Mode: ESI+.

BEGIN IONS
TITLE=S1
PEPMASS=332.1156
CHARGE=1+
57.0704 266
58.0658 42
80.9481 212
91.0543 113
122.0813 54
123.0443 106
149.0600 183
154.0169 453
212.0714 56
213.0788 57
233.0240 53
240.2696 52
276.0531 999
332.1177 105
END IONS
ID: [M+H]+ of C17H18ClN3O2; a weak lead is 2-tert-butyl-6-(5-chlorobenzotriazol-2-yl)-4-methoxyphenol, COc1cc(-n2nc3ccc(Cl)cc3n2)c(O)c(C(C)(C)C)c1 or something close to it. Estimated probability 0.51. tR 249 s.
Possible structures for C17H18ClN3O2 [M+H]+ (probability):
2-tert-butyl-6-(5-chlorobenzotriazol-2-yl)-4-methoxyphenol, COc1cc(-n2nc3ccc(Cl)cc3n2)c(O)c(C(C)(C)C)c1 (0.28)
Cc1cc(-n2nc3ccc(Cl)cc3n2)c(O)c(C(C)(C)C)c1O (0.04)
none of these (0.68)
Peaks:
57.0704: C4H9+
58.0658: C3H8N+
91.0543: C7H7+
123.0443: C7H7O2+
149.0600: C9H9O2+
154.0169: C6H5ClN3+
212.0714: C13H10NO2+
213.0788: C10H14ClN2O+
276.0531: C13H11ClN3O2+
332.1177: C17H19ClN3O2+ precursor

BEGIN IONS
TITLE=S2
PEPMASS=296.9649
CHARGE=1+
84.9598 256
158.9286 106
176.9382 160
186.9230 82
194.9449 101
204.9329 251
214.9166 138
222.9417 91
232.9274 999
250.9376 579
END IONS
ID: Reads as inorganic or metal-containing ion. Estimated probability 0.80. tR 19 s.

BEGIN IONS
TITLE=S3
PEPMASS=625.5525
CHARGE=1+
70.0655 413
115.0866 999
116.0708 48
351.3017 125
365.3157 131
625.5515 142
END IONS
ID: C37H73N2O5+; most likely C37H72N2O5 as [M+H]+. No structure assigned. Class: Carboxylic acids and derivatives. Estimated probability 0.98. tR 283 s.
Possible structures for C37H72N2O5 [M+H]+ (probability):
Ornithine-containing lipid, CC(C)CCCCCCCCCCCC(=O)OC(CCCCCCCCCCCC(C)C)CC(=O)NC(CCCN)C(=O)O (0.19)
CCCCCCCCCCCCCCC(CC(=O)NC(CCCN)C(=O)O)OC(=O)CCCCCCCCCCCC(C)C (in silico) (0.05)
none of these (0.76)
Peaks:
70.0655: C4H8N+
115.0866: C5H11N2O+
116.0708: C5H10NO2+
351.3017: C21H39N2O2+
365.3157: C22H41N2O2+
625.5515: C37H73N2O5+ precursor

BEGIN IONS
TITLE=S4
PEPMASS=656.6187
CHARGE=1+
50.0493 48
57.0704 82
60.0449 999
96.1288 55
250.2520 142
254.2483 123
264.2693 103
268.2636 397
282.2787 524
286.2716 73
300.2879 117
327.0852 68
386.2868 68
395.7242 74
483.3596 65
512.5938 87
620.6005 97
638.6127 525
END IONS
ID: Likely the lipid Cer 40:0;O4 (C40H81NO5, [M+H]+). This scan alone may not settle the call. Estimated probability 0.74. tR 333 s.
Peaks:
57.0704: C4H9+
60.0449: C2H6NO+
250.2520: C17H32N+
254.2483: C16H32NO+
264.2693: C18H34N+
268.2636: C17H34NO+
282.2787: C18H36NO+
620.6005: C40H78NO3+

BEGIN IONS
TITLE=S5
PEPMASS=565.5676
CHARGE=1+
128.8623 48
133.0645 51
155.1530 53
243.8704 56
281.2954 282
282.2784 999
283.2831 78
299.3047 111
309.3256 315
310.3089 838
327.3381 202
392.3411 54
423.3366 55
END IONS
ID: Likely N-[2-(hexadecanoylamino)ethyl]octadecanamide, CCCCCCCCCCCCCCCCCC(=O)NCCNC(=O)CCCCCCCCCCCCCCC or a close isomer (C36H72N2O2, [M+H]+). Class: Fatty Acyls. Estimated probability 0.73. tR 296 s.
Possible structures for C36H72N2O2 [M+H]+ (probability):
N-[2-(hexadecanoylamino)ethyl]octadecanamide, CCCCCCCCCCCCCCCCCC(=O)NCCNC(=O)CCCCCCCCCCCCCCC (0.73)
none of these (0.27)
Peaks:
133.0645: C9H9O+
281.2954: C18H37N2+
282.2784: C18H36NO+
299.3047: C18H39N2O+
309.3256: C20H41N2+
310.3089: C20H40NO+
327.3381: C20H43N2O+

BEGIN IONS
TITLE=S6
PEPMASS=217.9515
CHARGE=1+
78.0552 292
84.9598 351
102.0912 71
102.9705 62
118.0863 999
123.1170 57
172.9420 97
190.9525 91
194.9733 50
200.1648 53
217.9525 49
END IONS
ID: No confident match or formula. tR 21 s.

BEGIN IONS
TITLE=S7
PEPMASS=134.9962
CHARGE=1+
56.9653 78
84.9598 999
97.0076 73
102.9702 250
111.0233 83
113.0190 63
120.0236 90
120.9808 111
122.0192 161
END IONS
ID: Probably not a sample metabolite as such: calcium adduct ion, CaC3H6NONa+. Estimated probability 0.86. tR 20 s.

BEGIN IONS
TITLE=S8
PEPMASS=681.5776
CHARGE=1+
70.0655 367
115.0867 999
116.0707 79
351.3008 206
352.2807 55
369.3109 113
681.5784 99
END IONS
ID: [M+H]+ of C40H76N2O6; a weak lead is CCCCCCCCCCCCCC(CC(=O)NC(CCCN)C(=O)O)OC(=O)CC(O)CCCCCCCC1CC1CCCCCC or something close to it. Class: Carboxylic acids and derivatives. Estimated probability 0.52. tR 305 s.
Possible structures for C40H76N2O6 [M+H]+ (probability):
CCCCCCCCCCCCCC(CC(=O)NC(CCCN)C(=O)O)OC(=O)C(O)CCCCCCCCC1CC1CCCCCC (0.30)
CCCCCCCCCCCCCC(CC(=O)NC(CCCN)C(=O)O)OC(=O)CC(O)CCCCCCCC1CC1CCCCCC (0.30)
none of these (0.40)
Peaks:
70.0655: C4H8N+
115.0867: C5H11N2O+
116.0707: C5H10NO2+
351.3008: C21H39N2O2+
369.3109: C21H41N2O3+
681.5784: C40H77N2O6+ precursor

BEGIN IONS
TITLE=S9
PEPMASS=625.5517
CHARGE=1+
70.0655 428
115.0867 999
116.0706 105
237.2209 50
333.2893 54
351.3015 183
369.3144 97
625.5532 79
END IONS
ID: [M+H]+ of C37H72N2O5; a weak lead is CCCCCCCCCCCCCCCC(=O)OC(CCCCCCCCCCCCC)CC(=O)NC(CCCN)C(=O)O or something close to it. Class: Carboxylic acids and derivatives. Estimated probability 0.52. tR 326 s.
Possible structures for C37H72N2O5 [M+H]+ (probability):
CCCCCCCCCCCCCCCC(=O)OC(CCCCCCCCCCCCC)CC(=O)NC(CCCN)C(=O)O (0.42)
CCCCCCCCCCCCCCCC(=O)OC(CCCCCCCC)CCCCCCC(=O)NC(CCCN)C(=O)O (0.04)
none of these (0.54)
Peaks:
70.0655: C4H8N+
115.0867: C5H11N2O+
116.0706: C5H10NO2+
237.2209: C16H29O+
333.2893: C21H37N2O+
351.3015: C21H39N2O2+
625.5532: C37H73N2O5+ precursor

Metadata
Instrument: Q Exactive
Run type: blank
Method: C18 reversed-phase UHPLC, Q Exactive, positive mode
Study: EMP 500 Metabolomics
